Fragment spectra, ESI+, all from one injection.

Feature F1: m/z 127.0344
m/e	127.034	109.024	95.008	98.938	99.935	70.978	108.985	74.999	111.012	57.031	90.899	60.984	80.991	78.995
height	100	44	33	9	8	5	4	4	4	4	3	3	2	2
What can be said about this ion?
Reads as magnesium adduct ion (MgC3H7N2O2+). A better scan would help confirm this. Retention time: 2.2 min.

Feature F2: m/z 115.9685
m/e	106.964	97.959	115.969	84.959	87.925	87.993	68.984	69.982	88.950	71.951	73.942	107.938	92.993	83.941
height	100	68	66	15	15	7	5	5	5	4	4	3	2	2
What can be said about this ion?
Likely inorganic or metal-containing ion. Retention time: 2.3 min.

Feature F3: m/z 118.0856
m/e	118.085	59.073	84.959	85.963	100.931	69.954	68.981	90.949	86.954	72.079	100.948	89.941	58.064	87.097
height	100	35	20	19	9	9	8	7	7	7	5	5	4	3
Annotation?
Tentative composition C5H12NO2+. Retention time: 2.3 min.

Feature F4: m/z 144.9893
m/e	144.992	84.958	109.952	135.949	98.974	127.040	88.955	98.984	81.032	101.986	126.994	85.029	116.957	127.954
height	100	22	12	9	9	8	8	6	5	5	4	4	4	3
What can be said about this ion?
Mass differences fit C2H4 to 116.957, H2O + NH3 to 109.952, CH2O2 to 98.984. No formula scored well. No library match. Retention time: 2.3 min.

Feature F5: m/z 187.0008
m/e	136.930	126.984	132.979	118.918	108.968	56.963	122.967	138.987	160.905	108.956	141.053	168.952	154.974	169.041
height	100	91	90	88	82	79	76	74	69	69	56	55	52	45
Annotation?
Tentative composition C3H8O7P+. Much of the strong signal is not assigned to this ion. Retention time: 2.4 min.

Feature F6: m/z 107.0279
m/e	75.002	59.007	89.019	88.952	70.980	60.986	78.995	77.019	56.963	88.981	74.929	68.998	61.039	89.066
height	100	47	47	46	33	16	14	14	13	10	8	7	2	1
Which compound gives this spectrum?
Mass differences fit C2H4 to 78.995, CH4O to 75.002, C2H6O to 60.986. No formula scored well. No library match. Retention time: 2.4 min.

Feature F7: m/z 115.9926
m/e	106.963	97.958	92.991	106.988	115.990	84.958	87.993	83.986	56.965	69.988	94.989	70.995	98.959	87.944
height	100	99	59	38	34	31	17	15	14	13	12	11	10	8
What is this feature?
Likely inorganic or metal-containing ion. Retention time: 2.4 min.

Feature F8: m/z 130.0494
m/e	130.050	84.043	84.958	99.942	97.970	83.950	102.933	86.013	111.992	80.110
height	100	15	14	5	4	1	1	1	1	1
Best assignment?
C5H8NO3+; most likely C5H7NO3 as [M+H]+. No structure assigned. Retention time: 2.5 min.

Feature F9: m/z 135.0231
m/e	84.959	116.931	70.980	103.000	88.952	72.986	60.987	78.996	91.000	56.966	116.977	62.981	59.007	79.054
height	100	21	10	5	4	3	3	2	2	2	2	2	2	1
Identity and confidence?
Likely inorganic or metal-containing ion. Retention time: 2.5 min.

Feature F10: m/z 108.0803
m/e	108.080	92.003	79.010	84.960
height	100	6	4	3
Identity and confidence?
Tentative composition C7H10N+. Retention time: 2.5 min.

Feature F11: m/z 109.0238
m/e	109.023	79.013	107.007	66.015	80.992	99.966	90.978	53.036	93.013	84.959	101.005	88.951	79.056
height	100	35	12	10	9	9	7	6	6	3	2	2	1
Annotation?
Mass differences fit C2H4 to 80.992, CH2O to 79.013. No formula scored well. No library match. Retention time: 2.6 min.

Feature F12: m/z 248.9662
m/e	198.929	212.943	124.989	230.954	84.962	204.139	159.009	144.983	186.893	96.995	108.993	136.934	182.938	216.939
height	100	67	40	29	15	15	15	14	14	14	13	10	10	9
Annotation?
Mass differences fit H2O to 230.954, 2 H2O to 212.943. No formula scored well. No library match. Retention time: 2.6 min.

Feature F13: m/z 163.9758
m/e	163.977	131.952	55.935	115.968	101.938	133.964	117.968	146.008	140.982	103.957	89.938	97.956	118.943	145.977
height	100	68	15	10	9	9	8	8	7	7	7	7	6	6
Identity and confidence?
Likely inorganic or metal-containing ion. Retention time: 2.6 min.

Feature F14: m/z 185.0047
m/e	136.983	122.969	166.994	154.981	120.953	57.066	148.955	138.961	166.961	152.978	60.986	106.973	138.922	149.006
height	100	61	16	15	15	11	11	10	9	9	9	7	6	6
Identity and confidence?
Likely inorganic or metal-containing ion. Retention time: 2.6 min.

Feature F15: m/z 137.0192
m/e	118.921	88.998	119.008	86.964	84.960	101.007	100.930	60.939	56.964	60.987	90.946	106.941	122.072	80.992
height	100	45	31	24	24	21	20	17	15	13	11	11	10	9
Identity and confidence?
Likely inorganic or metal-containing ion. Retention time: 2.6 min.

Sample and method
Acquired on: 6545 Q-TOF LC/MS
Run type: blank
Data set: Untargeted metabolomics of mice BALF (treatment of ARDS with EVs) (POS mode 1E4 1E3)
Repository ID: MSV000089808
